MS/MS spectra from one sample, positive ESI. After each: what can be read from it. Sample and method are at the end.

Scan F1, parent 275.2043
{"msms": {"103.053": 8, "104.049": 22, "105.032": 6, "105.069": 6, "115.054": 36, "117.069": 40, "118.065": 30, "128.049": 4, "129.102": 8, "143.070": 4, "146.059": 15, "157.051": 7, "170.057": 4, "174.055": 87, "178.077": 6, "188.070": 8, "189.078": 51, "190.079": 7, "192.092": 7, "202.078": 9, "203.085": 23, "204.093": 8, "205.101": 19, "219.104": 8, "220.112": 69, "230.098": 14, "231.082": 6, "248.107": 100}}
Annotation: Probably not a sample metabolite as such: calcium adduct ion, CaC17H31+. Eluted at 8.3 min.

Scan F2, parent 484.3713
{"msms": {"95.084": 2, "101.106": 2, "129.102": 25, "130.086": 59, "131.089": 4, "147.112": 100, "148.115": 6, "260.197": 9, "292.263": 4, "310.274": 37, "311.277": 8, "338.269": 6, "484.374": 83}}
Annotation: Ion C26H50N3O5+, likely [M+H]+ of C26H49N3O5; structure open. Eluted at 8.3 min.
Assigned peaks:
  484.374 precursor
  338.269 C20H36NO3+
  310.274 C19H36NO2+
  292.263 C19H34NO+
  147.112 C6H15N2O2+
  130.086 C6H12NO2+

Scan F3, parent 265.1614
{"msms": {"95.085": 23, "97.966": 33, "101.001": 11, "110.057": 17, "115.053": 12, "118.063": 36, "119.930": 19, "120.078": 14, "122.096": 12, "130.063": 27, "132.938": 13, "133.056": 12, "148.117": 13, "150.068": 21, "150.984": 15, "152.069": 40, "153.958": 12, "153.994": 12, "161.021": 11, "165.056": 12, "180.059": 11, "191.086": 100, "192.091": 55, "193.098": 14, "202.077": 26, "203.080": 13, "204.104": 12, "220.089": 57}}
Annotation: Small ions: 122.096 C8H12N+. Eluted at 8.4 min.

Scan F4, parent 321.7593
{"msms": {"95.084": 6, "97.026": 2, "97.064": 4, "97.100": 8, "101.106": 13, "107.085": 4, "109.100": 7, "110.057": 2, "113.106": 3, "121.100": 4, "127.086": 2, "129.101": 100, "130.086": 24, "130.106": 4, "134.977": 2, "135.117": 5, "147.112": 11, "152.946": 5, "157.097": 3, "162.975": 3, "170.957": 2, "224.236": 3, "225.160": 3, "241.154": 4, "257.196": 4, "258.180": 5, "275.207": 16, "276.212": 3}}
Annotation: Small ions: 101.106 C5H13N2+, 97.100 C7H13+. Eluted at 8.5 min.

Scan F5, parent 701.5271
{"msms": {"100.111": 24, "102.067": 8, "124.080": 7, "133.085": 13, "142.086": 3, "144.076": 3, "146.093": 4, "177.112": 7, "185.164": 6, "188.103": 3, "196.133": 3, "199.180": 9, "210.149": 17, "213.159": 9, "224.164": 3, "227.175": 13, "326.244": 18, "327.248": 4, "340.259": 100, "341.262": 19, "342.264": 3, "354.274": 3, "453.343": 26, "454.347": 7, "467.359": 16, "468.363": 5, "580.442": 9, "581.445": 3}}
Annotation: [M+H]+ of C39H68N6O5; probably Rhabdopeptide 700.5, CNC(C(=O)N(C)C(CC(C)C)C(=O)N(C)C(C(=O)N(C)C(C(=O)N(C)C(C(=O)NCCc1ccccc1)C(C)C)C(C)C)C(C)C)C(C)C or a near isomer. Class: Carboxylic acids and derivatives. Eluted at 8.5 min.
Assigned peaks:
  227.175 C12H23N2O2+
  213.159 C11H21N2O2+
  210.149 C12H20NO2+
  199.180 C11H23N2O+
  185.164 C10H21N2O+
  146.093 C5H12N3O2+
  102.067 C3H8N3O+
  100.111 C6H14N+

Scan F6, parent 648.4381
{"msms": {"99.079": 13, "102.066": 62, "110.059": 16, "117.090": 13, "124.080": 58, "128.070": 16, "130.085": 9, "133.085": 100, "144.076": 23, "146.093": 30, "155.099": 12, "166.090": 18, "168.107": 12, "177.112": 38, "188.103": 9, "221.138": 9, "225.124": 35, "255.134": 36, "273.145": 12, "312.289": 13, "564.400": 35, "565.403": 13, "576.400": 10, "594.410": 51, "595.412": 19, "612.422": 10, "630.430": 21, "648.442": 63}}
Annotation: Precursor loses H2O to 630.430, 3 H2O to 594.410. Eluted at 8.6 min.

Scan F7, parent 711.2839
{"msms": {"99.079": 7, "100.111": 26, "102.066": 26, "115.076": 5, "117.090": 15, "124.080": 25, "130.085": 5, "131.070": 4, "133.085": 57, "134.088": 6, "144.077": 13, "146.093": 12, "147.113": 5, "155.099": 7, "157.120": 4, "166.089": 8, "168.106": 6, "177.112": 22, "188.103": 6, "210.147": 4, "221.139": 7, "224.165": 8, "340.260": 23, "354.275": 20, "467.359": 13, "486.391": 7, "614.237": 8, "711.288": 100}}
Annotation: [M+Na]+ of C39H40N6O6; a weak lead is xeneprotide A, CC1OC(=O)C2CCCN2C(=O)C(Cc2c[nH]c3ccccc23)NC(=O)C(Cc2c[nH]c3ccccc23)NC(=O)C1NC(=O)Cc1ccccc1 or something close to it. A better scan would help confirm this. Eluted at 8.7 min.
Possible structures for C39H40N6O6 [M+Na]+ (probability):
  xeneprotide A, CC1OC(=O)C2CCCN2C(=O)C(Cc2c[nH]c3ccccc23)NC(=O)C(Cc2c[nH]c3ccccc23)NC(=O)C1NC(=O)Cc1ccccc1 14%
  none of these 86%
Assigned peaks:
  711.288 precursor
  224.165 C13H22NO2+
  131.070 C6H11O3+
  130.085 C6H12NO2+
  117.090 C6H13O2+
  115.076 C6H11O2+
  102.066 C3H8N3O+
  100.111 C6H14N+
  99.079 C6H11O+

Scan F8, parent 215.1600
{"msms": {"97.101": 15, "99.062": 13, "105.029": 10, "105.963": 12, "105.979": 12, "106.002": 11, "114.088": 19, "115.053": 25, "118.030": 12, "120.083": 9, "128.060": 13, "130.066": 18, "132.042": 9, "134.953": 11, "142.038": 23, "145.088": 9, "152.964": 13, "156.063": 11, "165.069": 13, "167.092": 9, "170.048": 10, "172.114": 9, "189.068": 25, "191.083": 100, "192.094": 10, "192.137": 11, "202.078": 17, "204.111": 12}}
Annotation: Small ions: 97.101 C7H13+. Eluted at 8.8 min.

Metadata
Source: Photorhabdus or Xenorhabdus
MS platform: impact
Preparation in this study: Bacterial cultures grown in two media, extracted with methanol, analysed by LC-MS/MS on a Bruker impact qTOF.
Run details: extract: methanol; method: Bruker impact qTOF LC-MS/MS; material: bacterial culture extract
Dataset: PhotoXeno Thai screen
